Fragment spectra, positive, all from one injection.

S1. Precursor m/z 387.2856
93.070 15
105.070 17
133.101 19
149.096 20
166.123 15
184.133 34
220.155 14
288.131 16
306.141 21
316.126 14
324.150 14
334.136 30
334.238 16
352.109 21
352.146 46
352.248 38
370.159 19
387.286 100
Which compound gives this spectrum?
Best ion formula, uncertain: C20H39N2O5+. Retention 255 s.
Peak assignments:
- 387.286: precursor
- 352.248: C20H34NO4+ (loss of H2O + NH3)
- 334.238: C20H32NO3+ (loss of 2 H2O + NH3)
- 220.155: C10H22NO4+ (loss of C10H17NO)
- 184.133: C10H18NO2+
- 166.123: C10H16NO+
- 149.096: C10H13O+
- 133.101: C10H13+
- 105.070: C8H9+
- 93.070: C7H9+

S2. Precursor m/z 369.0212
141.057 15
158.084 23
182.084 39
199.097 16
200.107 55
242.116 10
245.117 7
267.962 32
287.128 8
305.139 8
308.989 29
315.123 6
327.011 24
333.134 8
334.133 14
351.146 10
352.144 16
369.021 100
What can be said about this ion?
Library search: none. Formula: undetermined. Mass differences fit C2H2O to 327.011. Retention 263 s.

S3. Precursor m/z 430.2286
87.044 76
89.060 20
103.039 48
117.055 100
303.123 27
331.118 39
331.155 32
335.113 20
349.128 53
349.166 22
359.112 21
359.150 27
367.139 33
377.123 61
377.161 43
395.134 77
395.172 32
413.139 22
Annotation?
Composition C17H36NO11+; not identified further. A better scan would help confirm this. Much of the strong signal is not assigned to this ion. Retention 263 s.

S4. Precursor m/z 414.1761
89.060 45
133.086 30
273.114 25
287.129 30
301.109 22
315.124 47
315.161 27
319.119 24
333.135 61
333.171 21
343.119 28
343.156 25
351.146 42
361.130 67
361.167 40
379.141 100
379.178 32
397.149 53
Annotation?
Ion C19H28NO9+, likely [M+NH4]+ of C19H24O9; structure open. Retention 267 s.

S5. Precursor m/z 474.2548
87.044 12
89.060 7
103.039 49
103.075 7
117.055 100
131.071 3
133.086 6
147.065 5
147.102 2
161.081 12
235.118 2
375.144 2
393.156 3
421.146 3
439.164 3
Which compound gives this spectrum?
[M+NH4]+ of C19H36O12, probably COC(=O)COCCOCCOCCOCCOCCOCCOCCOCC(=O)O. Retention 275 s.
Peak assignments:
- 161.081: C7H13O4+
- 147.065: C6H11O4+
- 133.086: C6H13O3+
- 117.055: C5H9O3+
- 103.075: C5H11O2+
- 103.039: C4H7O3+
- 89.060: C4H9O2+
- 87.044: C4H7O2+
Structure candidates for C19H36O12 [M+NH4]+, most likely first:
- 71% COC(=O)COCCOCCOCCOCCOCCOCCOCCOCC(=O)O
- 29% something else

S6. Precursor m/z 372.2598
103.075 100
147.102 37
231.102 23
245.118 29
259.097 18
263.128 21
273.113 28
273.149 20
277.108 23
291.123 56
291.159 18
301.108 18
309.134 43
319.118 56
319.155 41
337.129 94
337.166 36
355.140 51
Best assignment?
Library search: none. Formula: undetermined. By mass alone: 147.102 C7H15O3+, 103.075 C5H11O2+. Retention 276 s.

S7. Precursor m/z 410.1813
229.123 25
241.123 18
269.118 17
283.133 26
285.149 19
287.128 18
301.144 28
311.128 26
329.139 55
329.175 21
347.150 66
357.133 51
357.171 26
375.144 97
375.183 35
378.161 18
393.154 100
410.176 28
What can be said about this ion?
Ion C20H28NO8+, likely [M+NH4]+ of C20H24O8; structure open. Retention 307 s.
Peak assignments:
- 375.144: C20H23O7+ (loss of H2O + NH3)
- 357.133: C20H21O6+ (loss of 2 H2O + NH3)
- 347.150: C19H23O6+ (loss of CH5NO2)
- 329.139: C19H21O5+ (loss of CH7NO3)
- 311.128: C19H19O4+ (loss of CH9NO4)
- 301.144: C18H21O4+ (loss of C2H7NO4)
- 287.128: C17H19O4+ (loss of C3H9NO4)
- 285.149: C18H21O3+ (loss of C2H7NO5)
- 283.133: C18H19O3+ (loss of C2H9NO5)
- 269.118: C17H17O3+ (loss of C3H11NO5)
- 241.123: C16H17O2+ (loss of C4H11NO6)
- 229.123: C15H17O2+ (loss of C5H11NO6)

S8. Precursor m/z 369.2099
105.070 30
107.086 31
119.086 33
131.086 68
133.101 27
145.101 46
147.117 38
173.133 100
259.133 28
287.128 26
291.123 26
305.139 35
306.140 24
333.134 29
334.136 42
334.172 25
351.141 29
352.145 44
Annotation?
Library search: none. Ranked ion formulas (unconfirmed): C20H33O4S+ 0.18; C23H30ClN2+ 0.13. Mass differences fit H2O + NH3 to 334.172. By mass alone: 173.133 C13H17+, 147.117 C11H15+, 145.101 C11H13+, 133.101 C10H13+, 131.086 C10H11+, 119.086 C9H11+, 107.086 C8H11+, 105.070 C8H9+. Retention 313 s.

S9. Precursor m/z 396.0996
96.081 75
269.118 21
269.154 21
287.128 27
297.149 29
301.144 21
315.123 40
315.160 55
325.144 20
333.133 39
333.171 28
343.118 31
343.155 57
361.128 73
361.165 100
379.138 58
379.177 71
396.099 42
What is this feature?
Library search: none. Formula: undetermined. By mass alone: 96.081 C6H10N+. Retention 316 s.

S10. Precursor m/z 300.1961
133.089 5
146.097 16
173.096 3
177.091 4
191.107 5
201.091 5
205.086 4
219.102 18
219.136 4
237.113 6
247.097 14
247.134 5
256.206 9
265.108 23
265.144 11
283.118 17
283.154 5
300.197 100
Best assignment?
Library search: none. Formula: undetermined. Mass differences fit CO2 to 256.206. By mass alone: 146.097 C10H12N+. Retention 318 s.

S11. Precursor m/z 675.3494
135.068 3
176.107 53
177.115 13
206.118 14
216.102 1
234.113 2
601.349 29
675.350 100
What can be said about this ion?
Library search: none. Ranked ion formulas (unconfirmed): C35H51N2O11+ 0.26. Mass differences fit C2H2O3 to 601.349. Retention 319 s.

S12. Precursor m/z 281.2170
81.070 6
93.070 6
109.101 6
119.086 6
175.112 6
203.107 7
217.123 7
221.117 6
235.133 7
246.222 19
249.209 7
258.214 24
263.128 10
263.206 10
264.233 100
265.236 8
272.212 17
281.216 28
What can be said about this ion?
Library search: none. Formula: undetermined. By mass alone: 81.070 C6H9+. Retention 337 s.

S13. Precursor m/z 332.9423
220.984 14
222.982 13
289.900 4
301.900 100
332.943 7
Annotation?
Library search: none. Ranked ion formulas (unconfirmed): C14H7BrClN2O+ 0.08. Mass differences fit CH5N to 301.900. Retention 349 s.

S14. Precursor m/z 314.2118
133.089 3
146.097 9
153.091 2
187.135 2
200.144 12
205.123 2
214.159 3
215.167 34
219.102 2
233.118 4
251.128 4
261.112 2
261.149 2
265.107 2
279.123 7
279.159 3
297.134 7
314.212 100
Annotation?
Ion C20H28NO2+, likely [M+H]+ of C20H27NO2; structure open. Retention 350 s.
Peak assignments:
- 314.212: precursor
- 215.167: C15H21N+•
- 214.159: C15H20N+ (loss of C5H8O2)
- 205.123: C13H17O2+ (loss of C7H11N)
- 200.144: C14H18N+ (loss of C6H10O2)
- 153.091: C9H13O2+ (loss of C11H15N)
- 146.097: C10H12N+ (loss of C10H16O2)

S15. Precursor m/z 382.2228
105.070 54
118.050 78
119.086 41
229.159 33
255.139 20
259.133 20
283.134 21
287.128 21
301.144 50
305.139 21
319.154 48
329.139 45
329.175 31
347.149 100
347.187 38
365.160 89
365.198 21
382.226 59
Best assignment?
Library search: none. Formula: undetermined. Mass differences fit H2O + NH3 to 347.187. By mass alone: 119.086 C9H11+, 118.050 C4H8NO3+, 105.070 C8H9+. Retention 350 s.

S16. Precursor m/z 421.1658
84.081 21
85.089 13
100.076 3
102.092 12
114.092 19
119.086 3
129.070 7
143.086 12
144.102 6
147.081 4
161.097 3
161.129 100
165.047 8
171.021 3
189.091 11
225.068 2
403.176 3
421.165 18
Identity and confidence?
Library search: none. Ranked ion formulas (unconfirmed): C23H27ClN2NaO2+ 0.14. By mass alone: 161.129 C7H17N2O2+, 144.102 C7H14NO2+, 143.086 C11H11+, 129.070 C10H9+, 114.092 C6H12NO+, 102.092 C5H12NO+, 84.081 C5H10N+. Retention 353 s.

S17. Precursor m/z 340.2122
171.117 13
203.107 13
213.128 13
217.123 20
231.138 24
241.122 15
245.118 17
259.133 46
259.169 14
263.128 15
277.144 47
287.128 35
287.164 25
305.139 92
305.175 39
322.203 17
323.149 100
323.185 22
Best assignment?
Best ion formula, uncertain: C18H30NO5+. Retention 354 s.
Peak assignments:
- 323.185: C18H27O5+ (loss of NH3)
- 322.203: C18H28NO4+ (loss of H2O)
- 305.175: C18H25O4+ (loss of H2O + NH3)
- 287.164: C18H23O3+ (loss of 2 H2O + NH3)
- 277.144: C16H21O4+ (loss of C2H9NO)
- 263.128: C15H19O4+ (loss of C3H11NO)
- 259.169: C17H23O2+ (loss of CH7NO3)
- 259.133: C16H19O3+ (loss of C2H11NO2)
- 245.118: C15H17O3+ (loss of C3H13NO2)
- 241.122: C16H17O2+ (loss of C2H13NO3)
- 231.138: C15H19O2+ (loss of C3H11NO3)
- 213.128: C15H17O+ (loss of C3H13NO4)
- 171.117: C13H15+ (loss of C5H15NO5)

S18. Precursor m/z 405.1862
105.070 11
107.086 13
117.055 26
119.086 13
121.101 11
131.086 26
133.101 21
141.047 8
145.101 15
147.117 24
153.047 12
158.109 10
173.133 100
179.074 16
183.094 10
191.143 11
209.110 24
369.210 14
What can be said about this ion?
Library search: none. Formula: undetermined. Mass differences fit HCl to 369.210. By mass alone: 173.133 C13H17+, 147.117 C11H15+, 145.101 C11H13+, 133.101 C10H13+, 131.086 C10H11+, 121.101 C9H13+, 119.086 C9H11+, 117.055 C5H9O3+, 107.086 C8H11+, 105.070 C8H9+. Retention 357 s.

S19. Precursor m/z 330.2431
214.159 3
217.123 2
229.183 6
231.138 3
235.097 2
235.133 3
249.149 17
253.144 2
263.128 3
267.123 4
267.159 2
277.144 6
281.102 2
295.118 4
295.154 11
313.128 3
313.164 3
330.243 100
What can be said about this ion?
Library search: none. Formula: undetermined. Retention 358 s.

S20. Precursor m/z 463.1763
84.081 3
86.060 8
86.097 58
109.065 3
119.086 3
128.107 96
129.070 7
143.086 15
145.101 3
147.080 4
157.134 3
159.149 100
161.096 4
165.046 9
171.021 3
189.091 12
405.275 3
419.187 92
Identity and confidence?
Best ion formula, uncertain: C21H33Cl2N2O5+. Retention 358 s.
Peak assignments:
- 419.187: C20H33Cl2N2O3+ (loss of CO2)
- 189.091: C12H13O2+
- 165.046: C10H10Cl+
- 159.149: C8H19N2O+
- 147.080: C10H11O+
- 143.086: C11H11+
- 129.070: C10H9+
- 128.107: C7H14NO+
- 86.097: C5H12N+
- 86.060: C4H8NO+

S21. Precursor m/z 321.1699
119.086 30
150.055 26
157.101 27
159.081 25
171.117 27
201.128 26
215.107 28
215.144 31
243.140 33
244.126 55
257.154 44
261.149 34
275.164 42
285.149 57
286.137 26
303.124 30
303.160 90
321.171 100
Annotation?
Ion C18H25O5+, likely [M+H]+ of C18H24O5; structure open. Retention 360 s.
Peak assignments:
- 321.171: precursor
- 303.160: C18H23O4+ (loss of H2O)
- 285.149: C18H21O3+ (loss of 2 H2O)
- 275.164: C17H23O3+ (loss of CH2O2)
- 261.149: C16H21O3+ (loss of C2H4O2)
- 257.154: C17H21O2+ (loss of CH2O2 + H2O)
- 215.144: C15H19O+ (loss of C3H6O4)
- 215.107: C14H15O2+ (loss of C4H10O3)
- 201.128: C14H17O+ (loss of C4H8O4)
- 171.117: C13H15+ (loss of C5H10O5)
- 159.081: C11H11O+ (loss of C7H14O4)
- 157.101: C12H13+ (loss of C6H12O5)
- 119.086: C9H11+

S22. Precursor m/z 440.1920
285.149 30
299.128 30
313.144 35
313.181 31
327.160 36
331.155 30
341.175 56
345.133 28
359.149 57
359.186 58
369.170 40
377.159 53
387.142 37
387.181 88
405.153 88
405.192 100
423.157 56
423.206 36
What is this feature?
Ion C21H30NO9+, likely [M+NH4]+ of C21H26O9; structure open. A better scan would help confirm this. Retention 364 s.
Peak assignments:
- 377.159: C20H25O7+ (loss of CH5NO2)
- 359.149: C20H23O6+ (loss of CH7NO3)
- 345.133: C19H21O6+ (loss of C2H9NO3)
- 331.155: C19H23O5+ (loss of C2H7NO4)
- 327.160: C20H23O4+ (loss of CH7NO5)
- 313.181: C20H25O3+ (loss of CH5NO6)
- 313.144: C19H21O4+ (loss of C2H9NO5)
- 299.128: C18H19O4+ (loss of C3H11NO5)
- 285.149: C18H21O3+ (loss of C3H9NO6)

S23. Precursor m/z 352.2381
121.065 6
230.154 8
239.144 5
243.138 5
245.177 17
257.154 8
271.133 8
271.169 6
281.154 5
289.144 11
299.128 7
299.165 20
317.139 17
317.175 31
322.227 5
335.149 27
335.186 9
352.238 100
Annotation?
Probably not a sample metabolite as such: calcium adduct ion, CaC15H38NO5+. Retention 368 s.

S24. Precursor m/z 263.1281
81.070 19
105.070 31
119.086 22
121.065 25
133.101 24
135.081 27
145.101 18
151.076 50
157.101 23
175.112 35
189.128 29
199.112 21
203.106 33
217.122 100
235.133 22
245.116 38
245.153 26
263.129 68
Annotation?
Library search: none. Formula: undetermined. Mass differences fit CO to 235.133, CH2O2 to 217.122, C2H4O2 to 203.106, C2H2O3 to 189.128. By mass alone: 157.101 C12H13+, 151.076 C9H11O2+, 145.101 C11H13+, 135.081 C9H11O+, 133.101 C10H13+, 121.065 C8H9O+, 119.086 C9H11+, 105.070 C8H9+, 81.070 C6H9+. Retention 373 s.

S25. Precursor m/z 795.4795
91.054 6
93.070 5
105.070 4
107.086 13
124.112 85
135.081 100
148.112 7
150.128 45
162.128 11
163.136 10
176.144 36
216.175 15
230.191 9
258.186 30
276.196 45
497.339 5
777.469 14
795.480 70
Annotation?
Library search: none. Formula: undetermined. Mass differences fit H2O to 777.469. By mass alone: 162.128 C11H16N+, 150.128 C10H16N+, 148.112 C10H14N+, 135.081 C9H11O+, 124.112 C8H14N+, 107.086 C8H11+, 93.070 C7H9+, 91.054 C7H7+. Retention 375 s.

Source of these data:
Source given for the study: Ocean Environmental Samples
MS platform: Q Exactive
Study design: Environmental ocean samples from a plumes and blooms study were profiled by untargeted LC-MS on a Q Exactive. Domoic acid and related standards are included as reference compounds.
Sample: method: Q Exactive LC-MS
Project: 220420 PlumesBlooms EnvMetabOrbi
Tags: Ocean
